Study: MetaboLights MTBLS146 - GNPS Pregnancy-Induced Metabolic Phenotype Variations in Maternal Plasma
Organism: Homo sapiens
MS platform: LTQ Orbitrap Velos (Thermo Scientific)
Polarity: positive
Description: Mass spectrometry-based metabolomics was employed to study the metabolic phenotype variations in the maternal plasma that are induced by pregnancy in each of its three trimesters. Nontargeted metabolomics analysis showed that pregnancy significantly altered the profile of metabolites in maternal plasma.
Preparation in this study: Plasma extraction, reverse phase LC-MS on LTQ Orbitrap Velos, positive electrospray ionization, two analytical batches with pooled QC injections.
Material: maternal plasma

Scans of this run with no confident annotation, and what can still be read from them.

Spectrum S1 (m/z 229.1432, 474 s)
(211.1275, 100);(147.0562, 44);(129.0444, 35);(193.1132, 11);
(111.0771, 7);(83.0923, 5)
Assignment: Tentative composition C12H21O4+. This scan alone may not settle the call. Some main peaks are unassigned, so the spectrum may be mixed.

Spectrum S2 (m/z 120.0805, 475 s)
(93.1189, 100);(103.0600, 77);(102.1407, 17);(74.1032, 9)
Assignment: Tentative composition C8H10N+. This scan alone may not settle the call. Some main peaks are unassigned, so the spectrum may be mixed.

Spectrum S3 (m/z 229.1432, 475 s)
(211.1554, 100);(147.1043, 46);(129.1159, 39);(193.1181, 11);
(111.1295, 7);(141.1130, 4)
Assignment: The ion is C12H21O4+. This scan alone may not settle the call. Some main peaks are unassigned, so the spectrum may be mixed.

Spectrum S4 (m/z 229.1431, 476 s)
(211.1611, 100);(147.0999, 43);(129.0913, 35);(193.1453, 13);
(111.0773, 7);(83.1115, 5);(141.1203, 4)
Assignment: Tentative composition C12H21O4+. This scan alone may not settle the call. Some main peaks are unassigned, so the spectrum may be mixed.

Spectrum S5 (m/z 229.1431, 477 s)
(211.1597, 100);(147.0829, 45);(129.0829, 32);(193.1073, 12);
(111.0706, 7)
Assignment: Tentative composition C12H21O4+. This scan alone may not settle the call. Some main peaks are unassigned, so the spectrum may be mixed.

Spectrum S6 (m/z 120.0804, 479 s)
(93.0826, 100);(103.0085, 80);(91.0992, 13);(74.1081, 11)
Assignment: Tentative composition C8H10N+. This scan alone may not settle the call. Some main peaks are unassigned, so the spectrum may be mixed.

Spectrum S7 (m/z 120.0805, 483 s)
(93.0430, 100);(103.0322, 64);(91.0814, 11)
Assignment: Tentative composition C8H10N+. This scan alone may not settle the call. Some main peaks are unassigned, so the spectrum may be mixed.

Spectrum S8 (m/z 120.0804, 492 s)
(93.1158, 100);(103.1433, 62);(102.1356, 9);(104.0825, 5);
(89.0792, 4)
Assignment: Tentative composition C8H10N+. This scan alone may not settle the call. Some main peaks are unassigned, so the spectrum may be mixed.
